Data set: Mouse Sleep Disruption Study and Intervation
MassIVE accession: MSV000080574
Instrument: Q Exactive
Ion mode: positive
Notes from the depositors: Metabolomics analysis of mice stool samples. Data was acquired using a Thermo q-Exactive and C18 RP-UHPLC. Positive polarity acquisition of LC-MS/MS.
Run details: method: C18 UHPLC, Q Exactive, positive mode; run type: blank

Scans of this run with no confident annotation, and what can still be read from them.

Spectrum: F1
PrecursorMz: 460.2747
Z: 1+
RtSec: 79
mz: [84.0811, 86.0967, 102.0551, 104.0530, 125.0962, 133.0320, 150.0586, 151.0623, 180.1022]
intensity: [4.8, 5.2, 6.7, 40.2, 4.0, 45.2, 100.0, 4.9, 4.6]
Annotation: Best ion formula, uncertain: C20H38N5O7+. This scan alone may not settle the call. Much of the strong signal is not assigned to this ion.

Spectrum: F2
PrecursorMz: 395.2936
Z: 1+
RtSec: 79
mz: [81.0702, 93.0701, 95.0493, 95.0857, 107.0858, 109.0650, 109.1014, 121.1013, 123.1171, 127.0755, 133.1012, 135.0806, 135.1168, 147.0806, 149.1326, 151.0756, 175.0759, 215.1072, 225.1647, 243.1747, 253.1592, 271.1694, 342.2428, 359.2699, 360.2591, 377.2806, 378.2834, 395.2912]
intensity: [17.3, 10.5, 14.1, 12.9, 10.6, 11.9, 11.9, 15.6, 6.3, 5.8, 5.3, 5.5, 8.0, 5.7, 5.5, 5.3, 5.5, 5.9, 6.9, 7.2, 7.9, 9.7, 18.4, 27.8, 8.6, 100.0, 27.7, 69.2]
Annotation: C22H39N2O4+; most likely C22H38N2O4 as [M+H]+. No structure assigned.

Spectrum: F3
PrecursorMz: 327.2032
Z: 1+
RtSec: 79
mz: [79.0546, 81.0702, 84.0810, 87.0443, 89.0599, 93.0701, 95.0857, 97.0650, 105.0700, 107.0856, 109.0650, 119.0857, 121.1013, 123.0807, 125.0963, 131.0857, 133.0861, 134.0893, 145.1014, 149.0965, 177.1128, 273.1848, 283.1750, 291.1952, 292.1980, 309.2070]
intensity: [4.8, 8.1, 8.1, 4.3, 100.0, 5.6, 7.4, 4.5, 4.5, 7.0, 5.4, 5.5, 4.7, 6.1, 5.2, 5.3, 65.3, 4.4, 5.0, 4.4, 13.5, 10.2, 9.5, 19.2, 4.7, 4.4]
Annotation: [M+H]+ of C14H30O8; best candidate, uncertain: heptaethylene glycol, OCCOCCOCCOCCOCCOCCOCCO.
Possible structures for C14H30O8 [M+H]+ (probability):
- heptaethylene glycol, OCCOCCOCCOCCOCCOCCOCCO, p=0.56
- not listed, p=0.44

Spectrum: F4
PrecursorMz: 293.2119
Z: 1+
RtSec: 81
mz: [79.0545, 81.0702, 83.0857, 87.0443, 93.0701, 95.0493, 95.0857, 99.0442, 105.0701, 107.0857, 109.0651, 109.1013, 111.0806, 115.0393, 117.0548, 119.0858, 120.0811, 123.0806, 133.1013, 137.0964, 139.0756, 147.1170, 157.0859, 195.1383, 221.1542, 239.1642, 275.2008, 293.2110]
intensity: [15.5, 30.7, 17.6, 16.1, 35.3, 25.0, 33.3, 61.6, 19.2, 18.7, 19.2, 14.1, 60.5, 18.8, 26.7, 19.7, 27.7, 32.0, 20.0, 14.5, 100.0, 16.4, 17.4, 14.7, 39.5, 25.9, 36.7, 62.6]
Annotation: Mass differences fit H2O to 275.2008. Small ions: 133.1013 C10H13+, 117.0548 C5H9O3+, 95.0857 C7H11+, 93.0701 C7H9+, 81.0702 C6H9+. Formula: undetermined. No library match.

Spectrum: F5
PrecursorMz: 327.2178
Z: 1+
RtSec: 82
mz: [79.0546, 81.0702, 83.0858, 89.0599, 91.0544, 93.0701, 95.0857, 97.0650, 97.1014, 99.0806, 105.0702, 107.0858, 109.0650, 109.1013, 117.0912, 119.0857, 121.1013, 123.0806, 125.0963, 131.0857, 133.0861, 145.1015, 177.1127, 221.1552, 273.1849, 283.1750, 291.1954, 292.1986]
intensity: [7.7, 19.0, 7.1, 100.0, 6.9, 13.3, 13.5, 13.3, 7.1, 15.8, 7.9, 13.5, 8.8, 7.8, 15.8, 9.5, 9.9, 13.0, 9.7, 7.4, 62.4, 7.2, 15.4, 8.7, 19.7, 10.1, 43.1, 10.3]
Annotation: Best ion formula, uncertain: C18H31O5+. This ion alone may not settle the call.

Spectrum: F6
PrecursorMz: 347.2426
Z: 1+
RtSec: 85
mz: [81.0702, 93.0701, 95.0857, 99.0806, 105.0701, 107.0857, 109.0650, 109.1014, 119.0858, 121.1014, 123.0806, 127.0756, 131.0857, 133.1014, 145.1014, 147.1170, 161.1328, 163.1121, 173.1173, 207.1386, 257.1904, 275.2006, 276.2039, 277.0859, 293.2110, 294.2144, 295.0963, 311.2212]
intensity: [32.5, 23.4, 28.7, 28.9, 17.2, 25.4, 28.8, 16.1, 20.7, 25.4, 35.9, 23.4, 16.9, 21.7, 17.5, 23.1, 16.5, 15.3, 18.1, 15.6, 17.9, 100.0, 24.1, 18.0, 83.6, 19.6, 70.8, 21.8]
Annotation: Mass differences fit 2 H2O to 311.2212, 3 H2O to 293.2110. C18H35O6+; most likely C18H34O6 as [M+H]+. No structure assigned.

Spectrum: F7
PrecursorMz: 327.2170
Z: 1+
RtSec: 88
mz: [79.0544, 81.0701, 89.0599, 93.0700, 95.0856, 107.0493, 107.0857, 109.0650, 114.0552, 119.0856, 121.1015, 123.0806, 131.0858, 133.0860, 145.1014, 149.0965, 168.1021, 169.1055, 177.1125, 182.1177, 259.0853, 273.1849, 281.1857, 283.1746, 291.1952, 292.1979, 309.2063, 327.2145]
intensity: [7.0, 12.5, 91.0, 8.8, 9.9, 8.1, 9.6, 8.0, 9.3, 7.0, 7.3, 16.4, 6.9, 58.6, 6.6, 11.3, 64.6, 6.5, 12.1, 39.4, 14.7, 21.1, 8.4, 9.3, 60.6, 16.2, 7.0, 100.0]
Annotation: Mass differences fit 2 H2O to 291.1952, 3 H2O to 273.1849. C18H31O5+; most likely C18H30O5 as [M+H]+. No structure assigned. This scan alone may not settle the call.

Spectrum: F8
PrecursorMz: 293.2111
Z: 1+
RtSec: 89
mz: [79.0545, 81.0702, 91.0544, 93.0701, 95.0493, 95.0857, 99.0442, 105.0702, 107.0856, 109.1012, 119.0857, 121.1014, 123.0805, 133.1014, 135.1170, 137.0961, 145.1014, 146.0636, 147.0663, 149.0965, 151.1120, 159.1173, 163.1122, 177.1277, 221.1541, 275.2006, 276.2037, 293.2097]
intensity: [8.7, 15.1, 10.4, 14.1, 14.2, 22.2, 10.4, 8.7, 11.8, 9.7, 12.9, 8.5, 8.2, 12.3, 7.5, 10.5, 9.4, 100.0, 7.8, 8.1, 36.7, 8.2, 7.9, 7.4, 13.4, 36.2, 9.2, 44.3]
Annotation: Mass differences fit H2O to 275.2006. The ion is C18H29O3+.

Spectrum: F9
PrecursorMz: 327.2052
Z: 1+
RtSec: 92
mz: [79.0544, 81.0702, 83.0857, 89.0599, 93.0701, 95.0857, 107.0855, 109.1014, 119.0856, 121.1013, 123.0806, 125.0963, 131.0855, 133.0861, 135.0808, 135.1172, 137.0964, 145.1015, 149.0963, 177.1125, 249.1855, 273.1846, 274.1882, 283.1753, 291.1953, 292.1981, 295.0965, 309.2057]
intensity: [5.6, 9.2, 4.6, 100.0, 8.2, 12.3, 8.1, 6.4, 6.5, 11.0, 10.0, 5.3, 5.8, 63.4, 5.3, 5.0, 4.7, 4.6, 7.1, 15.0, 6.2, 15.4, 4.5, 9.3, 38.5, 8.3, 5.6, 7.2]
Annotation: Small ions: 121.1013 C9H13+, 95.0857 C7H11+, 93.0701 C7H9+, 89.0599 C4H9O2+, 81.0702 C6H9+. Often a marker: 89.0599 (polyethylene glycol unit); isomers are possible. Formula: undetermined. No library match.

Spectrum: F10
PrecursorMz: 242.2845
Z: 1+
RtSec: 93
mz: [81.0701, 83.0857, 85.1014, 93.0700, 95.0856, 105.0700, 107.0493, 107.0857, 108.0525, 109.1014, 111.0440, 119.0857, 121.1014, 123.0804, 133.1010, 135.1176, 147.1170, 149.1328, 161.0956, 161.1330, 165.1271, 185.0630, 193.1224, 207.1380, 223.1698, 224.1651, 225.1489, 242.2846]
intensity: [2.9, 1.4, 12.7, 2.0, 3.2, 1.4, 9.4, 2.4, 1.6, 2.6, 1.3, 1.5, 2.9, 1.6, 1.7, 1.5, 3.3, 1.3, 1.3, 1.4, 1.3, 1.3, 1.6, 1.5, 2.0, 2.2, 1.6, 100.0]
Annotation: Best ion formula, uncertain: C16H36N+.

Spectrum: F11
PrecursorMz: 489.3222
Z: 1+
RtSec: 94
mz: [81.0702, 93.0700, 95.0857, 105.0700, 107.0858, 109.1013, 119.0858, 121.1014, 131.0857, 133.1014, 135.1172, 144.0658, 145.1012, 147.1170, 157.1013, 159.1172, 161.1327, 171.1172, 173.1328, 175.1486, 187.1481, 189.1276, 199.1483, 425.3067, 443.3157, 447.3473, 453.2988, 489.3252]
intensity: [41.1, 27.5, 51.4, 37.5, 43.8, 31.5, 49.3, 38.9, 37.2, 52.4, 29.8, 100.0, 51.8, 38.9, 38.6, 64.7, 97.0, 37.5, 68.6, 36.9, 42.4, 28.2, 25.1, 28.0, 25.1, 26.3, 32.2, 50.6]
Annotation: Mass differences fit CH2O2 to 443.3157, CH2O2 + H2O to 425.3067. C29H45O6+; most likely C29H44O6 as [M+H]+. No structure assigned. Likely class: Prenol lipids.
Possible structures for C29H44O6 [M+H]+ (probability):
- CC1(C)CCC2(C(=O)O)CCC3=C(CCC4C3(C)CCC3C4(C)CC(O)C(O)C3(C)C(=O)O)C2C1, p=0.28
- not listed, p=0.72

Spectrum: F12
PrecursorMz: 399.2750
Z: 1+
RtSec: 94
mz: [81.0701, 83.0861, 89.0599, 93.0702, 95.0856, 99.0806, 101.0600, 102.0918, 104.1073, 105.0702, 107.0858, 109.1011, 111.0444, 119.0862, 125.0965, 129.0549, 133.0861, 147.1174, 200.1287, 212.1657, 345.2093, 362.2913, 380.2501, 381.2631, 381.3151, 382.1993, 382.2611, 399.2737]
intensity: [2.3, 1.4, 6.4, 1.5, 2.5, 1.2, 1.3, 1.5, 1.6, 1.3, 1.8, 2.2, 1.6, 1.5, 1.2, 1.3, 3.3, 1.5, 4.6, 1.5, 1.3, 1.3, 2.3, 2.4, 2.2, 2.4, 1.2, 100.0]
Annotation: Small ions: 109.1011 C8H13+, 107.0858 C8H11+, 95.0856 C7H11+, 89.0599 C4H9O2+, 81.0701 C6H9+. Often a marker: 89.0599 (polyethylene glycol unit); isomers are possible. Formula: undetermined. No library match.

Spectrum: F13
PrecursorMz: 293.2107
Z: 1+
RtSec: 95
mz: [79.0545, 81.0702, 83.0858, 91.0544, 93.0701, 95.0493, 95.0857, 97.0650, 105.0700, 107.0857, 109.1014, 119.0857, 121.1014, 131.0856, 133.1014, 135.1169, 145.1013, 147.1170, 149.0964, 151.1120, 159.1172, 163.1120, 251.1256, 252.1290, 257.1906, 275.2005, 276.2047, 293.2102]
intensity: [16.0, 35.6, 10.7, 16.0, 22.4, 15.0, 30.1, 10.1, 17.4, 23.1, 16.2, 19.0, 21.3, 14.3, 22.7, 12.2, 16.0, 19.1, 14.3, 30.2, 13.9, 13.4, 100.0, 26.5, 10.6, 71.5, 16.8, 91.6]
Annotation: Mass differences fit H2O to 275.2005, 2 H2O to 257.1906. The ion is C18H29O3+.

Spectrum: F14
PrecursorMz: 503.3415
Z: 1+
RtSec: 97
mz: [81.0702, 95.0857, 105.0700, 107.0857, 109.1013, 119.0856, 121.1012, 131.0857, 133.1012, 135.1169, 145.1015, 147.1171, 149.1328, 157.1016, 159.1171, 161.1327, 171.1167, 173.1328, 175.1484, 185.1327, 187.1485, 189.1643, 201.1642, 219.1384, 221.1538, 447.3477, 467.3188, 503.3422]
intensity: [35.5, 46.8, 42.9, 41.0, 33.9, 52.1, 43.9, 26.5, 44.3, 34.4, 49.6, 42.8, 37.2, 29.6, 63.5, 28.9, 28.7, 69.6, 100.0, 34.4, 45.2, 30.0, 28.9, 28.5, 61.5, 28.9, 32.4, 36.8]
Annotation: Mass differences fit 2 H2O to 467.3188. Small ions: 173.1328 C13H17+, 159.1171 C12H15+, 145.1015 C11H13+, 119.0856 C9H11+, 95.0857 C7H11+. Candidate ion formulas, none certain: C27H51O6S+ 0.08. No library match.

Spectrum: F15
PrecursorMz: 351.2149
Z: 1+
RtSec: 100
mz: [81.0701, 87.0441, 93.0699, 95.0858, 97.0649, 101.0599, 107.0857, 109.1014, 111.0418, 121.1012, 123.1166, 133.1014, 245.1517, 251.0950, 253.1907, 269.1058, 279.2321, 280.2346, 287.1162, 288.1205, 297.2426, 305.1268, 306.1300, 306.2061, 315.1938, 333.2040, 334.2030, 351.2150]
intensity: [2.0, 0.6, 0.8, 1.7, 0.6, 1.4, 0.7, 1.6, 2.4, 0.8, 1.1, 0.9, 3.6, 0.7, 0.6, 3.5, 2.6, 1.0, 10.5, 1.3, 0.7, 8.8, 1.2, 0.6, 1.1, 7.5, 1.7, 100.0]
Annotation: Mass differences fit H2O to 333.2040, 2 H2O to 315.1938. C18H32NaO5+; most likely C18H32O5 as [M+Na]+. No structure assigned.
